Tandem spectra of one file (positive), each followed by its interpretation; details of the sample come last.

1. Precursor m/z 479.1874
75.0473[41];
84.0450[68] <C4H6NO+>;
88.0040[38];
96.0453[38];
98.0604[67] <C5H8NO+>;
126.0550[343] <C6H8NO2+>;
138.0550[999] <C7H8NO2+>;
144.0653[225] <C6H10NO3+>;
152.0571[70];
168.0656[328] <C8H10NO3+>;
186.0761[283] <C8H12NO4+>;
204.0864[260] <C8H14NO5+>;
204.7751[42];
212.2231[43];
303.3255[96]
Interpretation: [M+H-H2O]+ of C19H32N2O13; probably (NAG)(NAM)-None, CC(=O)NC1C(OC2C(CO)OC(O)C(NC(C)=O)C2OC(C)C(=O)O)OC(CO)C(O)C1O or a near isomer. Class: Organooxygen compounds. It comes off at 89 s.
Structure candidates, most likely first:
  (NAG)(NAM)-None, CC(=O)NC1C(OC2C(CO)OC(O)C(NC(C)=O)C2OC(C)C(=O)O)OC(CO)C(O)C1O as [M+H-H2O]+: 0.48
  (NAG)(anNAM)-None, CC(=O)NC1C(OC2C3COC(O3)C(NC(C)=O)C2OC(C)C(=O)O)OC(CO)C(O)C1O as [M+H]+: 0.07
  beta-MurNAc-(1->4)-GlcpNAc, CC(=O)NC1C(O)OC(CO)C(OC2OC(CO)C(O)C(OC(C)C(=O)O)C2NC(C)=O)C1O as [M+H-H2O]+: 0.07
  CC(=O)NC1C(OC(=O)C(C)OC2C(O)C(CO)OC(O)C2NC(C)=O)OC(CO)C(O)C1O as [M+H-H2O]+: 0.03
  something else: 0.35

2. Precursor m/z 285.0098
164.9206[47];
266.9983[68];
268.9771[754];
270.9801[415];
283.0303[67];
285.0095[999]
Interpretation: Likely inorganic or metal-containing ion. It comes off at 87 s.

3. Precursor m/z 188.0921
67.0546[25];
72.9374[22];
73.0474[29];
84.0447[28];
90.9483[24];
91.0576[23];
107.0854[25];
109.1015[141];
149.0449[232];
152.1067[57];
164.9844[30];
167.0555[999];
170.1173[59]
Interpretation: Likely siloxane background ion. It comes off at 74 s.

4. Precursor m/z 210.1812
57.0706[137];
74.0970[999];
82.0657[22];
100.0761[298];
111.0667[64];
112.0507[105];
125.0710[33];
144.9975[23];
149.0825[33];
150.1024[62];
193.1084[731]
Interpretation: Small ions: 74.0970 C4H12N+. It comes off at 68 s.

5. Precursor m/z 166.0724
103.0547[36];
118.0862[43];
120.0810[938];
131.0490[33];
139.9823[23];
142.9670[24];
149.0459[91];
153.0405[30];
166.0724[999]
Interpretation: Ion formula C6H8N5O+; adduct and structure open. A better scan would help confirm this. It comes off at 86 s.

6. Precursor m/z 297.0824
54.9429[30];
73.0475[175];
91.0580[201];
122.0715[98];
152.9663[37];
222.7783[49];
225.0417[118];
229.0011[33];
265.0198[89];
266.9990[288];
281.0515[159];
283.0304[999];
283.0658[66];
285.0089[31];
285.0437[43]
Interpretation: Probably not a sample metabolite as such: iron adduct ion, FeC10H25O4S+. It comes off at 70 s.

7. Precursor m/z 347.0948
69.0341[6];
72.0812[6];
74.0971[11];
111.0051[12] <C3H4NaO3+>;
115.0368[73] <C3H8NaO3+>;
123.0422[13] <C5H8NaO2+>;
129.1023[7];
130.0866[6];
143.0313[33] <C4H8NaO4+>;
147.1125[6];
167.0311[14] <C6H8NaO4+>;
169.0469[15] <C6H10NaO4+>;
185.0410[7];
221.9198[12];
243.0842[17] <C9H16NaO6+>;
248.1615[9];
255.0475[104] <C9H12NaO7+ (loss of C3H8O3)>;
259.0784[9];
303.1049[174] <C11H20NaO8+ (loss of CO2)>;
319.1003[22] <C11H20NaO9+ (loss of CO)>;
347.0947[999] <C12H20NaO10+ precursor>
Interpretation: Ion formula probably C12H20NaO10+. It comes off at 69 s.

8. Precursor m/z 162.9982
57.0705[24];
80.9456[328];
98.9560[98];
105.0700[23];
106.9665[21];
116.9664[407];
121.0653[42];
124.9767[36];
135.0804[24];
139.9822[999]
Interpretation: Likely inorganic or metal-containing ion. It comes off at 86 s.

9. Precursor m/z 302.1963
57.9833[30];
62.0607[58] <C2H8NO+>;
72.0815[105] <C4H10N+>;
81.0704[87] <C6H9+>;
84.0813[60] <C5H10N+>;
86.0968[144] <C5H12N+>;
102.0918[999] <C5H12NO+>;
123.1170[296] <C9H15+>;
302.1961[182] <C15H28NO5+ precursor>
Interpretation: Tentatively CC1(C)CC(OC(=O)CCC(=O)O)CC(C)(C)N1CCO (C15H27NO5, [M+H]+). It comes off at 87 s.
Structure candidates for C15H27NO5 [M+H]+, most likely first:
  CC1(C)CC(OC(=O)CCC(=O)O)CC(C)(C)N1CCO: 0.63
  CC1(C)CC(O)CC(C)(C)N1CCOC(=O)CCC(=O)O: 0.05
  CCON1C(C)(C)CC(OC(=O)CCC(=O)O)CC1(C)C: 0.04
  CC(O)N1C(C)(C)CC(OC(=O)CCC(=O)O)CC1(C)C: 0.03
  something else: 0.25

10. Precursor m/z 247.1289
55.0547[22];
72.0814[999] <C4H10N+ valine immonium>;
74.0968[61] <C4H12N+>;
84.0449[489] <C4H6NO+>;
102.0556[26];
118.0865[533] <C5H12NO2+>;
130.0498[152] <C5H8NO3+>;
156.1016[53] <C8H14NO2+ (loss of C2H5NO3)>;
184.0970[228] <C9H14NO3+ (loss of CH5NO2)>;
224.1791[28];
230.1022[117] <C10H16NO5+ (loss of NH3)>;
247.1280[71] <C10H19N2O5+ precursor>
Interpretation: [M+H]+ of C10H18N2O5, probably gamma-glutamylvaline, CC(C)C(NC(=O)CCC(N)C(=O)O)C(=O)O. Class: Carboxylic acids and derivatives. It comes off at 81 s.
Structure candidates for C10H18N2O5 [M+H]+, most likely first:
  gamma-glutamylvaline, CC(C)C(NC(=O)CCC(N)C(=O)O)C(=O)O: 0.71
  2-amino-5-[[(1S)-1-carboxybutyl]amino]-5-oxopentanoic acid, CCCC(NC(=O)CCC(N)C(=O)O)C(=O)O: 0.04
  something else: 0.25

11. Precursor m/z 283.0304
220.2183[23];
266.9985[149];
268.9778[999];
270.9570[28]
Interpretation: Likely inorganic or metal-containing ion. It comes off at 70 s.

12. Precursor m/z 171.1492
55.0549[107] <C4H7+>;
70.0657[60] <C4H8N+>;
72.0450[917] <C3H6NO+ (loss of C6H13N)>;
72.0812[29];
83.0861[249] <C6H11+ (loss of C3H8N2O)>;
89.0714[999] <C3H9N2O+ (loss of C6H10)>;
116.9654[20];
130.9818[46];
132.9789[34];
144.9976[27];
146.9936[39];
171.1492[924] <C9H19N2O+ precursor>
Interpretation: Likely formula C9H18N2O ([M+H]+, ion C9H19N2O+). It comes off at 71 s.
Structure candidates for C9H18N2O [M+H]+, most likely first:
  3-Cyclohexyl-1,1-dimethylurea, CN(C)C(=O)NC1CCCCC1: 0.28
  something else: 0.72

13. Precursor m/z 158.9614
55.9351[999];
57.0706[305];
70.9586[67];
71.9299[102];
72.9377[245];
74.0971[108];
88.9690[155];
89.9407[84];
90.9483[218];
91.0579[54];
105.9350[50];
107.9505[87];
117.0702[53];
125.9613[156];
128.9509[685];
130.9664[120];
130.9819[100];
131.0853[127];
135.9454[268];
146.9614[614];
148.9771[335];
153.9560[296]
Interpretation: Likely inorganic or metal-containing ion. It comes off at 87 s.

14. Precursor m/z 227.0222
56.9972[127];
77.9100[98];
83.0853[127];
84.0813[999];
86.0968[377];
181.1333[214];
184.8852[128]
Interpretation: Likely inorganic or metal-containing ion. A better scan would help confirm this. It comes off at 84 s.

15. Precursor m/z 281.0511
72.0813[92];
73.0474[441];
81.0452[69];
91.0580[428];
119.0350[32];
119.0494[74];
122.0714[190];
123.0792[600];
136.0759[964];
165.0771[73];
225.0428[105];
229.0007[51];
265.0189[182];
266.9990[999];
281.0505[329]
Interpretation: Likely siloxane background ion. It comes off at 83 s.

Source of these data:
Species: Nostoc sp. PCC 7120
Mass spectrometer: Q Exactive HF
Material: culture supernatant (SPE)
Extract: solid-phase extraction of supernatant
Method: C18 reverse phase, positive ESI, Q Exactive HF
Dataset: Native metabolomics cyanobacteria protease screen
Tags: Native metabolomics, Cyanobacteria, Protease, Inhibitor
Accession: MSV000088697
